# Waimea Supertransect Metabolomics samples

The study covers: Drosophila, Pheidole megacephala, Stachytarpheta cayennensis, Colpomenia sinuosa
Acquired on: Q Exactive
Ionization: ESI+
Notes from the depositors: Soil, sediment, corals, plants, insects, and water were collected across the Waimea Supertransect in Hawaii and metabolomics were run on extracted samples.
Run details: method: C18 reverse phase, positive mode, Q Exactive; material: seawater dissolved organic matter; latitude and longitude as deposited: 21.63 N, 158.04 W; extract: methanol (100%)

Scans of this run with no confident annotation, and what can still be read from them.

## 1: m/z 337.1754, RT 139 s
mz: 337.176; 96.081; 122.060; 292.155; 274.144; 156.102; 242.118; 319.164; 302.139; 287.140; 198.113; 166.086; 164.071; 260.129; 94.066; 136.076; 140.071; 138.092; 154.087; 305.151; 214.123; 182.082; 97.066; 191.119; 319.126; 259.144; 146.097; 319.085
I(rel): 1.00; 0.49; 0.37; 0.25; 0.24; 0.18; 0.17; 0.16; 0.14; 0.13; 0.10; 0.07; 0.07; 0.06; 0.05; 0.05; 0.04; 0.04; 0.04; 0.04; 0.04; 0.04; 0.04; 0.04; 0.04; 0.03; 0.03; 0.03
label: C17H25N2O5+ (precursor); C6H10N+; C7H8NO+; C16H22NO4+ (CH3NO lost); C16H20NO3+ (CH5NO2 lost); C8H14NO2+; C15H16NO2+ (C2H9NO3 lost); -; C17H20NO4+ (H2O + NH3 lost); C16H19N2O3+ (CH6O2 lost); C10H16NO3+; C9H12NO2+; C9H10NO2+; C15H18NO3+ (C2H7NO2 lost); C6H8N+; C8H10NO+; C7H10NO2+; C8H12NO+; C8H12NO2+; C16H21N2O4+ (CH4O lost); C14H16NO+; C9H12NO3+; C6H9O+; C11H15N2O+; -; -; C10H12N+; -
Ion formula probably C17H25N2O5+. Confidence 0.79.

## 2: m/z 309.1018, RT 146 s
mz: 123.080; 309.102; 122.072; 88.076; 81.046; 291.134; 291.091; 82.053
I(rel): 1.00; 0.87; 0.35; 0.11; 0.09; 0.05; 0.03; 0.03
label: C6H9N3+•; C13H17N4O3S+ (precursor); C6H8N3+; C4H10NO+; C4H5N2+; -; -; -
Ion formula probably C13H17N4O3S+. Confidence 0.66.
Ranked candidates: cycotiamine, CC(=C1CCOC(=O)S1)N(C=O)Cc1cnc(C)nc1N as [M+H]+ 0.30 | Cc1ncc(C[n+]2csc(CCOC(=O)O)c2C)c(N)n1 as [M]+ (in silico) 0.06 | not listed 0.64

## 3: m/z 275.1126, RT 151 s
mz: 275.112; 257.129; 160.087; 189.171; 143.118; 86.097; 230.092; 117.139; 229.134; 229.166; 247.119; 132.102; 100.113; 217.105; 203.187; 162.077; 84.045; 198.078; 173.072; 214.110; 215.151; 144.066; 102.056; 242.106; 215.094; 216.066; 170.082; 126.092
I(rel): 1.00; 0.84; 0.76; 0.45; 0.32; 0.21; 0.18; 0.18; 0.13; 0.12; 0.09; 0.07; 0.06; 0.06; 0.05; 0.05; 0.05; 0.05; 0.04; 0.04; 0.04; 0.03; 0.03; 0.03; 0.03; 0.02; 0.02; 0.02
Mass differences fit CO to 247.119, CH3NO to 230.092. Fragments with one fitting formula: 160.087 C9H10N3+, 100.113 C6H14N+, 86.097 C5H12N+, 84.045 C4H6NO+.

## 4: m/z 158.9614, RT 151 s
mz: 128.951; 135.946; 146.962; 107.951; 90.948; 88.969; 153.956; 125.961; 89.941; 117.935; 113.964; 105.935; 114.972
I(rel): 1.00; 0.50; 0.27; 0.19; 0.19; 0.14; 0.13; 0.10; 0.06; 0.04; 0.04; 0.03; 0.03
Reads as inorganic or metal-containing ion. Confidence 0.80.

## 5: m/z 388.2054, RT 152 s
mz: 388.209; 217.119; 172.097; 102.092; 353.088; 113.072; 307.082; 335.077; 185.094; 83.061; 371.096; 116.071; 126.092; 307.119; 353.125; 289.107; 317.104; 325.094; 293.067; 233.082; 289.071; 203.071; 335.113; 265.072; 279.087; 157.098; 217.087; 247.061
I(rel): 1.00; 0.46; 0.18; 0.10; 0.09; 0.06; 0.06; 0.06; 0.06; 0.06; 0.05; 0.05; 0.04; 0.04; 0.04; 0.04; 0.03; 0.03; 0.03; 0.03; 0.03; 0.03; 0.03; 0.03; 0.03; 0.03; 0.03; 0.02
Fragments with one fitting formula: 157.098 C7H13N2O2+, 126.092 C7H12NO+, 116.071 C5H10NO2+, 113.072 C5H9N2O+, 102.092 C5H12NO+, 83.061 C4H7N2+.

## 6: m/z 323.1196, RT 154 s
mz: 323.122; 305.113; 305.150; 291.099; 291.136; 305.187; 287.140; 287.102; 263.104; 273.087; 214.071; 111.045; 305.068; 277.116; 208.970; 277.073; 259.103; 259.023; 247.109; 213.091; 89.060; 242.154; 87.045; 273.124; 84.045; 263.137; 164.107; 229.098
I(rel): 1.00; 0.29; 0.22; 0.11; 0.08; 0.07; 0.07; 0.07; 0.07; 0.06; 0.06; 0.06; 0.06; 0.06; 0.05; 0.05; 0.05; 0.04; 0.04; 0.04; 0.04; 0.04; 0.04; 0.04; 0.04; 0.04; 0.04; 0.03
Mass differences fit CH2O2 to 277.116, CH2O2 + H2O to 259.103. Fragments with one fitting formula: 111.045 C6H7O2+, 89.060 C4H9O2+, 87.045 C4H7O2+, 84.045 C4H6NO+.

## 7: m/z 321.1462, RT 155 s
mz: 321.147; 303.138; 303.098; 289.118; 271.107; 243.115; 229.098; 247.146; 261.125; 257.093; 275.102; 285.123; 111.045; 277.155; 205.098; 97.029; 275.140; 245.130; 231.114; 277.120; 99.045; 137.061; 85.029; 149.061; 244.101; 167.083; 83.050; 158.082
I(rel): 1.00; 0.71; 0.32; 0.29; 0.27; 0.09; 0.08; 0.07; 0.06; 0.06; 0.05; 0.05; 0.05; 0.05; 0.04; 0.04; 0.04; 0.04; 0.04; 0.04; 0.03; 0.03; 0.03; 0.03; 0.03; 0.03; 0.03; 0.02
Ion formula C16H21N2O5+; adduct and structure open.

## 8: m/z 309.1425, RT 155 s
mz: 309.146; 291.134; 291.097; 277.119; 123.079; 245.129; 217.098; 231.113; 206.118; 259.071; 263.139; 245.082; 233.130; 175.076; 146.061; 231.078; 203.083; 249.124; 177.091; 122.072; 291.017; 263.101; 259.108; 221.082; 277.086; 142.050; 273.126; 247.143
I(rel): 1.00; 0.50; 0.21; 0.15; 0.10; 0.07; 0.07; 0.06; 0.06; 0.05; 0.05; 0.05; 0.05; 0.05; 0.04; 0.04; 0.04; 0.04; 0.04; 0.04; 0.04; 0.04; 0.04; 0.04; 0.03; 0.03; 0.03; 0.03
Mass differences fit CH2O2 to 263.139. Fragments with one fitting formula: 142.050 C6H8NO3+.

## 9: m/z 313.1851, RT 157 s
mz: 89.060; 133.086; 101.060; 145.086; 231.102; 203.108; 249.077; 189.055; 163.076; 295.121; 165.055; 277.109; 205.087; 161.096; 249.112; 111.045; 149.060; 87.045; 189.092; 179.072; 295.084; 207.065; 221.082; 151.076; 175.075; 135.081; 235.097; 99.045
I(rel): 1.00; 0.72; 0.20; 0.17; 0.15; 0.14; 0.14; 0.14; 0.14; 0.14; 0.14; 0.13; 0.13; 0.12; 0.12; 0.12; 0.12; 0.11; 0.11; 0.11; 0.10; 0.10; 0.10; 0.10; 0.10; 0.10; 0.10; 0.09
Fragments with one fitting formula: 111.045 C6H7O2+, 99.045 C5H7O2+, 89.060 C4H9O2+, 87.045 C4H7O2+. Candidate ion formulas, none certain: C13H29O8+, score 0.24.

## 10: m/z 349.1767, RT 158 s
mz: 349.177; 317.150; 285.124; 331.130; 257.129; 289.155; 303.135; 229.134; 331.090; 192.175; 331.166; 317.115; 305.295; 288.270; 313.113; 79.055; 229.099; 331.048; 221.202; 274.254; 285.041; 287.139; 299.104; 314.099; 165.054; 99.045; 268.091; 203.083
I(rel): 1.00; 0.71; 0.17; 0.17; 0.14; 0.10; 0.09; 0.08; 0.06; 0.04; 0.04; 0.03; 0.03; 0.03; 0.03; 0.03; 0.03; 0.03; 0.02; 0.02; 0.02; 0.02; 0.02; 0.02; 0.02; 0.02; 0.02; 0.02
label: C18H25N2O5+ (precursor); C17H21N2O4+ (CH4O lost); C16H17N2O3+ (C2H8O2 lost); -; C15H17N2O2+ (C3H8O3 lost); C16H21N2O3+ (C2H4O2 lost); C16H19N2O4+ (C2H6O lost); C14H17N2O+; -; C13H22N+; C18H23N2O4+ (H2O lost); -; -; -; -; -; -; -; -; -; -; -; -; -; -; -; -; -
Ion C18H25N2O5+, likely [M+H]+ of C18H24N2O5; structure open. Confidence 0.72.

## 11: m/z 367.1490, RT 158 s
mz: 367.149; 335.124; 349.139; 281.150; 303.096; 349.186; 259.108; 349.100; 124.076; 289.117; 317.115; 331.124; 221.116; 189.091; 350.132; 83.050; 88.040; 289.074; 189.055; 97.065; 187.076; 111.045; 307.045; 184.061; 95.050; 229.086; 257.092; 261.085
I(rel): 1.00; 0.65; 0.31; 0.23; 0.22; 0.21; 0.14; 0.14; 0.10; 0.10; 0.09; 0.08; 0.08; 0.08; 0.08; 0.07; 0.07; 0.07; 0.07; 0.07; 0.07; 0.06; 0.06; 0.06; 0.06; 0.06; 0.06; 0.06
Mass differences fit H2O to 349.139, CH4O to 335.124, C3H2O3 to 281.150. Fragments with one fitting formula: 124.076 C7H10NO+, 111.045 C6H7O2+, 97.065 C6H9O+, 95.050 C6H7O+, 88.040 C3H6NO2+, 83.050 C5H7O+. Candidate ion formulas, none certain: C17H23N2O7+, score 0.20; C15H24N2NaO7+, score 0.09.

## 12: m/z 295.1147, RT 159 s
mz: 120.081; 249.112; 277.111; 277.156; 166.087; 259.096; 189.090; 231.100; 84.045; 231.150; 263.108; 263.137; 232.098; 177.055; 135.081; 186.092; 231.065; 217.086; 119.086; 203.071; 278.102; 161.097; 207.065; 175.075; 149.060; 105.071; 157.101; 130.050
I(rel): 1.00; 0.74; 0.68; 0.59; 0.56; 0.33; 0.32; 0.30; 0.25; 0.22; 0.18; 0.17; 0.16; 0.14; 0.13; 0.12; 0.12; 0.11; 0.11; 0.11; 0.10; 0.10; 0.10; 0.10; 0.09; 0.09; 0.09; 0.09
label: C8H10N+; C10H13N6O2+ (CH2O2 lost); -; -; -; C11H11N6O2+ (2 H2O lost); C10H11N3O+•; C10H11N6O+ (CH2O2 + H2O lost); C4H6NO+; -; -; -; -; -; -; -; -; -; -; C10H9N3O2+•; -; -; -; -; -; -; -; C5H8NO3+
Ion C11H15N6O4+, likely [M+H]+ of C11H14N6O4; structure open. A better scan would help confirm this. Confidence 0.89.
Ranked candidates for C11H14N6O4 [M+H]+: COC(=O)C(NC(=O)Nc1ncnc2nc[nH]c12)C(C)O (in silico) 0.17 | not listed 0.83

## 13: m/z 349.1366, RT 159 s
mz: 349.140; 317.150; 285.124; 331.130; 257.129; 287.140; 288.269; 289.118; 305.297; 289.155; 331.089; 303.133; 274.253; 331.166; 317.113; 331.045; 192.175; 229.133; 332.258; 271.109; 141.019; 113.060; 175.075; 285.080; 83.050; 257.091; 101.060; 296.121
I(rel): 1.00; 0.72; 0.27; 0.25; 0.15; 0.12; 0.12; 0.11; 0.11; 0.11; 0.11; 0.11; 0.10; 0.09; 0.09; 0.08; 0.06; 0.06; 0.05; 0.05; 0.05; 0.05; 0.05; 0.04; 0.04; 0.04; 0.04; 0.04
Mass differences fit C2H4O2 to 289.118. Fragments with one fitting formula: 141.019 C6H5O4+, 113.060 C6H9O2+, 101.060 C5H9O2+, 83.050 C5H7O+.

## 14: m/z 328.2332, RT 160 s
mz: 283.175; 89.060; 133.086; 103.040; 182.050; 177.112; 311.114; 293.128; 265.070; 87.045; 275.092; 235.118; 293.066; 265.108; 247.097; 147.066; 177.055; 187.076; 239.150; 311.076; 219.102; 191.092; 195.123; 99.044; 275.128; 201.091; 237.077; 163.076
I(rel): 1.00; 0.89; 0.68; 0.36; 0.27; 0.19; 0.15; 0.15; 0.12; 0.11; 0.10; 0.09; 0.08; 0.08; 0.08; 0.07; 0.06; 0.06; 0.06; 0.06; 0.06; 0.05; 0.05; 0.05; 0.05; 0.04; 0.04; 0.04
label: C12H27O7+ (C2H7N lost); C4H9O2+; C6H13O3+; C4H7O3+; -; C8H17O4+; -; -; -; C4H7O2+; -; -; -; -; -; C6H11O4+; -; -; C10H23O6+ (C4H11NO lost); -; -; -; C8H19O5+; C5H7O2+; -; -; -; C10H11O2+
Ion C14H34NO7+, likely [M+NH4]+ of C14H30O7; structure open. Class: Organooxygen compounds. Confidence 0.88.

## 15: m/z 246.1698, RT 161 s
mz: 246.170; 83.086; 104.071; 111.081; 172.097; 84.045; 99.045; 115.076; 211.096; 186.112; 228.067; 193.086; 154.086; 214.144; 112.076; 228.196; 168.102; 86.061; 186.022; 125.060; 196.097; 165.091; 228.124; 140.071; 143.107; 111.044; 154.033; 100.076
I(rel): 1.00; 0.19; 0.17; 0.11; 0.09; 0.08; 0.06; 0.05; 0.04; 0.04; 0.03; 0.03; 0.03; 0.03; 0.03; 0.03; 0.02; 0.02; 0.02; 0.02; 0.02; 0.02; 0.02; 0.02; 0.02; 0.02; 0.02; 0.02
label: C12H24NO4+ (precursor); C6H11+; C4H10NO2+; C7H11O+; C8H14NO3+ (C4H10O lost); C4H6NO+; C5H7O2+; C6H11O2+; -; -; -; -; -; C11H20NO3+ (CH4O lost); C6H10NO+; -; C9H14NO2+ (C3H10O2 lost); C4H8NO+; -; C7H9O2+; -; C10H13O2+ (C2H11NO2 lost); -; -; C8H15O2+; C6H7O2+; -; C5H10NO+
Ion formula probably C12H24NO4+. Confidence 0.89.

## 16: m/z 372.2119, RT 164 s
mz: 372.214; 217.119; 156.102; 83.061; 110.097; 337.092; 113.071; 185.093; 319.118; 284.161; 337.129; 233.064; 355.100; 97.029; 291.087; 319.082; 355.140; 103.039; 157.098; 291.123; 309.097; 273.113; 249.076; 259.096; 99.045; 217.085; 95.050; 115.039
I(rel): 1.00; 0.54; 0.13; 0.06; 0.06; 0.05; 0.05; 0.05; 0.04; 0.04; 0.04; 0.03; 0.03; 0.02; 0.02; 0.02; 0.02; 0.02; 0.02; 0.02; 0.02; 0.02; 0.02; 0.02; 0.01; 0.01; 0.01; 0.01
Fragments with one fitting formula: 113.071 C5H9N2O+, 110.097 C7H12N+, 83.061 C4H7N2+.

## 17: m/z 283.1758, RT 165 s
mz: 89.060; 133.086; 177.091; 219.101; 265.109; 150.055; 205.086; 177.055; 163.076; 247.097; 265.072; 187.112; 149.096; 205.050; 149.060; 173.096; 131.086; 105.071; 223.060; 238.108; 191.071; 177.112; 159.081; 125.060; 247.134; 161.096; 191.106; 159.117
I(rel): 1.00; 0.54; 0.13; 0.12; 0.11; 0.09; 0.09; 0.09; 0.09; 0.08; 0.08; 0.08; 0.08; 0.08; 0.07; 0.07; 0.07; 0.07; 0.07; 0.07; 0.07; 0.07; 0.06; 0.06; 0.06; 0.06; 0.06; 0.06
Fragments with one fitting formula: 89.060 C4H9O2+. Candidate ion formulas, none certain: C12H27O7+, score 0.18.

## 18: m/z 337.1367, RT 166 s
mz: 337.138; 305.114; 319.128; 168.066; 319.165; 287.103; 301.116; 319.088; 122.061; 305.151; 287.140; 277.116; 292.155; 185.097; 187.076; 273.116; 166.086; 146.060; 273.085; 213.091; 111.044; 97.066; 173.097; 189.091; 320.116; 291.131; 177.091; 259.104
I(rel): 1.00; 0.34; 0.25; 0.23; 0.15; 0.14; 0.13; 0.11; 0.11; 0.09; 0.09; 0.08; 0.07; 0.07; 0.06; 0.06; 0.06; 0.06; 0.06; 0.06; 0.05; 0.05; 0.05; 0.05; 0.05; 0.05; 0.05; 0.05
Likely calcium adduct ion: CaC11H27N3O4S+. Confidence 0.51.

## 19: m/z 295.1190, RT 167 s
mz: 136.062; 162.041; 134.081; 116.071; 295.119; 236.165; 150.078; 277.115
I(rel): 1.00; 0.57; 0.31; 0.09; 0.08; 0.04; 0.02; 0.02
Ion formula probably C15H19O6+. A better scan would help confirm this. Much of the strong signal is not assigned to this ion.
